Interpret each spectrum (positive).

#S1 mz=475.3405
1. (105.072,15)
2. (123.118,20) C9H15+
3. (137.095,17) C9H13O+
4. (165.091,100) C10H13O2+
5. (175.112,13) C12H15O+
6. (191.108,14) C12H15O2+
7. (191.178,13) C14H23+
8. (197.077,12)
9. (203.098,21)
10. (203.124,16)
11. (205.121,32) C13H17O2+
12. (303.172,13)
13. (411.288,16) C27H39O3+ loss of C2H8O2
14. (472.329,12)
Annotation: Tentative composition C29H47O5+. Retention time: 9.3 min.

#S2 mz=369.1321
1. (117.035,46) C8H5O+
2. (119.087,23) C9H11+
3. (136.053,19)
4. (137.057,19)
5. (145.030,94) C9H5O2+
6. (146.028,26)
7. (149.061,17) C9H9O2+
8. (149.082,15) C6H13O4+
9. (177.054,100) C10H9O3+ loss of C11H12O3
10. (178.060,19)
11. (217.092,23)
12. (219.066,20) C12H11O4+ loss of C9H10O2
13. (253.085,21) C16H13O3+ loss of C5H8O3
14. (285.110,19) C17H17O4+ loss of C4H4O2
Annotation: [M+H]+ of C21H20O6; a weak lead is curcumin, COc1cc(C=CC(=O)CC(=O)C=Cc2ccc(O)c(OC)c2)ccc1O or something close to it. Retention time: 7.5 min.

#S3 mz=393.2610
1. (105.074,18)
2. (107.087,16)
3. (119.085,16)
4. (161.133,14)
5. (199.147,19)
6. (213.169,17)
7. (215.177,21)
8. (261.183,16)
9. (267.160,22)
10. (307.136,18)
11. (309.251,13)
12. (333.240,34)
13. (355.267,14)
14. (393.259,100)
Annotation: Tentative composition C23H37O5+. A better scan would help confirm this. Retention time: 7.4 min.

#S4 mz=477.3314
1. (121.098,15) C4H13N2O2+
2. (141.065,100) C6H9N2O2+
3. (145.028,18) C9H5O2+
4. (159.087,14)
5. (163.108,12) C6H15N2O3+
6. (201.162,12) C15H21+
7. (222.275,11)
8. (299.145,18)
9. (363.129,12)
10. (417.313,30) C25H41N2O3+ loss of C2H4O2
11. (437.188,13)
12. (439.314,11) C24H43N2O5+ loss of C3H2
13. (460.181,15)
14. (477.332,83) C27H45N2O5+ precursor
Annotation: Tentative composition C27H45N2O5+. A better scan would help confirm this. Retention time: 7.7 min.

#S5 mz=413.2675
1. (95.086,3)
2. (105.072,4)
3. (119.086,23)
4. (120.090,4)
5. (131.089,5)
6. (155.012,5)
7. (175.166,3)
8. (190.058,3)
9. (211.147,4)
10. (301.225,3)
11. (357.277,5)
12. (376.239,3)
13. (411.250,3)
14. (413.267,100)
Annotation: Tentative composition C24H38NaO4+. A better scan would help confirm this. Retention time: 7.8 min.

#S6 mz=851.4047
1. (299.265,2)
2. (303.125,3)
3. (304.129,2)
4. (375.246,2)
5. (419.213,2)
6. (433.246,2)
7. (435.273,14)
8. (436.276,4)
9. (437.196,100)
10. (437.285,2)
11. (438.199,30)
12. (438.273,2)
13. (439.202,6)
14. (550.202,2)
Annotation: Tentative composition C48H60NaO12+. A better scan would help confirm this. Retention time: 8.6 min.

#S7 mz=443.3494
1. (105.071,18) C8H9+
2. (149.096,15) C10H13O+
3. (163.110,19)
4. (165.090,100) C10H13O2+
5. (166.096,18)
6. (175.110,16) C12H15O+
7. (175.148,16) C13H19+
8. (185.131,15) C14H17+
9. (189.128,20) C13H17O+
10. (191.103,30)
11. (195.026,15)
12. (203.143,29) C14H19O+
13. (205.124,26) C13H17O2+
14. (305.108,15)
Annotation: Tentative composition C29H47O3+. Retention time: 9.5 min.

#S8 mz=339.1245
1. (117.035,20) C8H5O+
2. (119.051,25) C8H7O+ (piece *C=Cc1ccc(O)cc1)
3. (131.052,17)
4. (136.054,8)
5. (145.030,37) C9H5O2+ loss of C11H14O3
6. (147.046,100)
7. (148.050,14)
8. (149.061,9) C9H9O2+ loss of C11H10O3
9. (161.060,13) C10H9O2+ (piece *CC(=O)C=Cc1ccc(O)cc1)
10. (177.057,79) C10H9O3+ feruloyl acylium
11. (178.057,7)
12. (195.083,12)
13. (223.077,28) C15H11O2+ loss of C5H8O3
14. (255.104,30) C16H15O3+ loss of C4H4O2
Annotation: C20H18O5, seen as [M+H]+; assigned to Demethoxycurcumin, COc1cc(C=CC(=O)CC(=O)C=Cc2ccc(O)cc2)ccc1O. Likely class: Diarylheptanoids. Retention time: 7.8 min.
Possible structures for C20H18O5 [M+H]+ (probability): Demethoxycurcumin, COc1cc(C=CC(=O)CC(=O)C=Cc2ccc(O)cc2)ccc1O 0.92; something else 0.08

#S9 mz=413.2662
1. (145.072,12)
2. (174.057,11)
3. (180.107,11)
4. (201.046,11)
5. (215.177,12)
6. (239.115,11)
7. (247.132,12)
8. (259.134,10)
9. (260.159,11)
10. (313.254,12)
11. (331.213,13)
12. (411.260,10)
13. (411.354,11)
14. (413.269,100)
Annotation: Tentative composition C24H38NaO4+. A better scan would help confirm this. Retention time: 7.4 min.

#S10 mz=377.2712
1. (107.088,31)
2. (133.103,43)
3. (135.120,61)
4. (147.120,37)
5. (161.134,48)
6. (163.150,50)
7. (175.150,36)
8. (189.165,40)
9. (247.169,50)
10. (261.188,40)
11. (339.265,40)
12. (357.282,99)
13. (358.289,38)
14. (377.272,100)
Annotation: Tentative composition C23H37O4+. A better scan would help confirm this. Retention time: 8.5 min.

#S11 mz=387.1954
1. (145.104,4)
2. (147.118,4)
3. (159.118,4) C12H15+
4. (175.016,100)
5. (176.021,3)
6. (227.054,6)
7. (231.079,18) C10H16O4P+ loss of C9H16O2
8. (232.081,3)
9. (275.071,18) C11H16O6P+ loss of C8H16
10. (309.256,8)
11. (331.133,53) C15H24O6P+ loss of C4H8
12. (332.131,9)
13. (355.267,5)
14. (387.196,5) C19H32O6P+ precursor
Annotation: Tentative composition C19H32O6P+. Retention time: 7.9 min.
Possible structures for C19H31O6P [M+H]+ (probability): CC(C)(C)c1ccc(OP2(=O)OCC(CO)(CO)CO2)c(C(C)(C)C)c1 (in silico) 0.18; something else 0.82

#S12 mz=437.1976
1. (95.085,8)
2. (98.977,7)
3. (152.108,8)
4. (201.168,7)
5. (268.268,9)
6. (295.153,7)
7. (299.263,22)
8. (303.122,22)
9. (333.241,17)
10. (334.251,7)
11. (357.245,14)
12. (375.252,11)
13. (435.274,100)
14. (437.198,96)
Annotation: Tentative composition C24H30NaO6+. A better scan would help confirm this. Retention time: 8.6 min.

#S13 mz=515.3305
1. (107.083,8)
2. (137.047,11)
3. (185.071,5)
4. (299.101,5)
5. (369.197,5)
6. (376.752,5)
7. (433.167,5)
8. (447.099,5)
9. (459.831,5)
10. (479.312,7)
11. (497.319,55) C29H46NaO5+ loss of H2O
12. (498.319,13)
13. (499.319,7)
14. (515.330,100) C29H48NaO6+ precursor
Annotation: Tentative composition C29H48NaO6+. A better scan would help confirm this. Retention time: 9.3 min.

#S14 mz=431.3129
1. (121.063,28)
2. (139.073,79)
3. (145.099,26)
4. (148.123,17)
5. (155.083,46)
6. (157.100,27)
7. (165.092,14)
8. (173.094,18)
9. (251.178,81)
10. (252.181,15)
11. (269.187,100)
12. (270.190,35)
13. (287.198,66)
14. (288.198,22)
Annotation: The ion is C27H43O4+. Much of the strong signal is not assigned to this ion. Retention time: 9.7 min.

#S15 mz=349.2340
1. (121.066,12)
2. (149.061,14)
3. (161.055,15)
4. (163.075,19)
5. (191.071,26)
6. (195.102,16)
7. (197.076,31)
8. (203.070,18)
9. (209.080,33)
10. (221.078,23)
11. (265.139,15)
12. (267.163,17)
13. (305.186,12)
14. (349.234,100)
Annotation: Tentative composition C21H33O4+. A better scan would help confirm this. Retention time: 9.1 min.

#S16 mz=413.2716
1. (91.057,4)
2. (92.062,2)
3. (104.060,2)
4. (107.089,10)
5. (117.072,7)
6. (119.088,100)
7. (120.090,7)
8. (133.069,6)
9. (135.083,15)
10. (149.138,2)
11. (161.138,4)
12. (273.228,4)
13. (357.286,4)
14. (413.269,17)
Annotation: Tentative composition C26H37O4+. The call may need more than this one scan. Much of the strong signal is not assigned to this ion. Retention time: 8.5 min.

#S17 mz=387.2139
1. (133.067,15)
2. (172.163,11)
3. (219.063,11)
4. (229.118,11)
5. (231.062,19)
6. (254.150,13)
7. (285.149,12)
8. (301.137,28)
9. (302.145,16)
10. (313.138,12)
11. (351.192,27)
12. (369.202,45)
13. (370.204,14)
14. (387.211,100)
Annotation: Losses from the precursor: H2O to 369.202, 2 H2O to 351.192. Tentative formulas, best first: C18H31N2O7+ (78% of fragment height). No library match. Retention time: 9.4 min.

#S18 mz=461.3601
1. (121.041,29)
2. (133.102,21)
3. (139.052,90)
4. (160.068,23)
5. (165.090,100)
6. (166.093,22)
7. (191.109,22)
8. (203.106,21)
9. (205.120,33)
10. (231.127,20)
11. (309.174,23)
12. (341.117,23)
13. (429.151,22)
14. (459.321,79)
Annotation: Tentative composition C29H49O4+. A better scan would help confirm this. Much of the strong signal is not assigned to this ion. Retention time: 9.6 min.

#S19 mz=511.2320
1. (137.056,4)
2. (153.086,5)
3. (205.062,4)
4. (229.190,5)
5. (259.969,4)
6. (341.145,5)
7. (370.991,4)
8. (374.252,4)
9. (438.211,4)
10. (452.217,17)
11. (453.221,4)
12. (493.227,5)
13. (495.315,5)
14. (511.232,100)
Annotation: Tentative composition C27H36NaO8+. A better scan would help confirm this. Retention time: 9.5 min.

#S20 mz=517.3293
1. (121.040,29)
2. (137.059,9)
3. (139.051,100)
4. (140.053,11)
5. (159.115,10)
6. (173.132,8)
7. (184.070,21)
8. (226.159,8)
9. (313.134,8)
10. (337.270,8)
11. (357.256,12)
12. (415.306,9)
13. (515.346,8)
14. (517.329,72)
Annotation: Tentative formulas, best first: C26H49N2O6S+ (84% of fragment height). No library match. Retention time: 8.7 min.

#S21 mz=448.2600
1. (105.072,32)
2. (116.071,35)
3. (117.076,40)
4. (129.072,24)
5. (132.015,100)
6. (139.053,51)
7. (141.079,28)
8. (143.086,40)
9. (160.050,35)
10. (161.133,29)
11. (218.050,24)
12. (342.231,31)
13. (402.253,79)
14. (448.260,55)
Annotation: Losses from the precursor: CH2O2 to 402.253. Fragments with one fitting formula: 116.071 C5H10NO2+. Formula: undetermined. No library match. Retention time: 8.3 min.

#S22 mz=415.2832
1. (119.087,100) C9H11+
2. (133.103,12) C10H13+
3. (135.117,22) C10H15+
4. (147.117,18) C11H15+
5. (161.133,16) C12H17+
6. (175.143,32)
7. (229.196,12) C17H25+ loss of C7H15NaO4
8. (249.189,15)
9. (357.281,21) C24H37O2+ loss of H3NaO2
10. (358.289,14)
11. (381.314,12)
12. (397.273,12) C24H38NaO3+ loss of H2O
13. (413.266,12)
14. (415.280,34) C24H40NaO4+ precursor
Annotation: [M+Na]+ of C24H40O4; a weak lead is ChenoDeoxyCholic acid, CC(CCC(=O)O)C1CCC2C3C(O)CC4CC(O)CCC4(C)C3CCC12C or something close to it. Likely class: Steroids and steroid derivatives. Retention time: 7.8 min.
Possible structures for C24H40O4 [M+Na]+ (probability): ChenoDeoxyCholic acid, CC(CCC(=O)O)C1CCC2C3C(O)CC4CC(O)CCC4(C)C3CCC12C 0.19; Deoxycholic acid, CC(CCC(=O)O)C1CCC2C3CCC4CC(O)CCC4(C)C3CC(O)C12C 0.04; something else 0.77

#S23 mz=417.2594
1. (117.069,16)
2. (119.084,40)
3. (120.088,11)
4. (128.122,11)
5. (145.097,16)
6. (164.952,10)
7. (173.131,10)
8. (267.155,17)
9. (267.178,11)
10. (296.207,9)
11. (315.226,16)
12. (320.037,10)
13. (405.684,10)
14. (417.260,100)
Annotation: Tentative composition C23H38NaO5+. A better scan would help confirm this. Retention time: 9.1 min.

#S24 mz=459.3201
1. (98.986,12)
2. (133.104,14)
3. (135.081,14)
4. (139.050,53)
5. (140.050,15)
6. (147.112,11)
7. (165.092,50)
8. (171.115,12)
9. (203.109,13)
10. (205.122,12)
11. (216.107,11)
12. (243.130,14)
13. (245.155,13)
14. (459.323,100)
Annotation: Tentative composition C30H44NaO2+. Another ion of the same compound would help confirm this. Retention time: 9.5 min.

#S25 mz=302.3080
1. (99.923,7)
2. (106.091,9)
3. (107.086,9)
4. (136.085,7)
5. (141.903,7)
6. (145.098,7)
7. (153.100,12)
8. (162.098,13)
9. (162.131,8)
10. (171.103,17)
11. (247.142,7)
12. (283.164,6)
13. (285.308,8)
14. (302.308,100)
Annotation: Tentative composition C18H40NO2+. A better scan would help confirm this. Retention time: 8.0 min.

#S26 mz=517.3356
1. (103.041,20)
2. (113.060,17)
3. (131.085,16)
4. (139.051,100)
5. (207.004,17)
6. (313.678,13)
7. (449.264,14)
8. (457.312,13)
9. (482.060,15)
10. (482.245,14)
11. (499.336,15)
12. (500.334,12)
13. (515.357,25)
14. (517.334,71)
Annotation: Losses from the precursor: C2H4O2 to 457.312. Formula: undetermined. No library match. Retention time: 8.6 min.

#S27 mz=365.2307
1. (99.082,42) C6H11O+
2. (121.065,22) C8H9O+
3. (155.035,23) C7H7O4+
4. (159.078,24)
5. (163.077,25) C10H11O2+
6. (193.083,23)
7. (205.085,98) C12H13O3+ loss of C9H20O2
8. (207.101,25) C12H15O3+ loss of C9H18O2
9. (209.077,22)
10. (211.096,33) C11H15O4+ loss of C10H18O
11. (223.096,100) C12H15O4+ loss of C9H18O
12. (235.099,33) C13H15O4+ loss of C8H18O
13. (259.131,26)
14. (291.159,30) C17H23O4+ loss of C4H10O
Annotation: Tentative composition C21H33O5+. Retention time: 9.4 min.
Possible structures for C21H32O5 [M+H]+ (probability): CCC(C)C(=O)c1c(O)cc(O)c(CCC(C)(O)CCC=C(C)C)c1O 0.10; something else 0.90

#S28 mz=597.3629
1. (140.084,6)
2. (180.101,100) C10H14NO2+
3. (181.104,11)
4. (191.020,6)
5. (291.207,6) C17H27N2O2+
6. (298.144,6) C18H20NO3+
7. (304.186,5) C13H26N3O5+
8. (305.186,11) C17H25N2O3+
9. (371.214,6) C18H31N2O6+
10. (411.052,5)
11. (427.659,7)
12. (445.220,5)
13. (568.249,5)
14. (595.352,8)
Annotation: [M+H]+ of C33H48N4O6; best candidate, uncertain: Stercobilinogen, CCC1C(=O)NC(Cc2[nH]c(Cc3[nH]c(CC4NC(=O)C(C)C4CC)c(C)c3CCC(=O)O)c(CCC(=O)O)c2C)C1C. Likely class: Tetrapyrroles and derivatives. A better scan would help confirm this. Retention time: 7.5 min.
Possible structures for C33H48N4O6 [M+H]+ (probability): Stercobilinogen, CCC1C(=O)NC(Cc2[nH]c(Cc3[nH]c(CC4NC(=O)C(C)C4CC)c(C)c3CCC(=O)O)c(CCC(=O)O)c2C)C1C 0.67; something else 0.33

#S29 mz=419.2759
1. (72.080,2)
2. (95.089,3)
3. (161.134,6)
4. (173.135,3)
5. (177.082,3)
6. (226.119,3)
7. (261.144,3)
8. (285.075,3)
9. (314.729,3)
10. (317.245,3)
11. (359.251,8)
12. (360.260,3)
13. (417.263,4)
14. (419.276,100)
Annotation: Tentative composition C25H39O5+. A better scan would help confirm this. Retention time: 9.5 min.

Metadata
Sample origin: Homo sapiens
Mass spectrometer: maXis
Study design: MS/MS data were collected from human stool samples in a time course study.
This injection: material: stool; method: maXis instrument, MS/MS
Dataset: Human Stool Study from Human Stool
Accession: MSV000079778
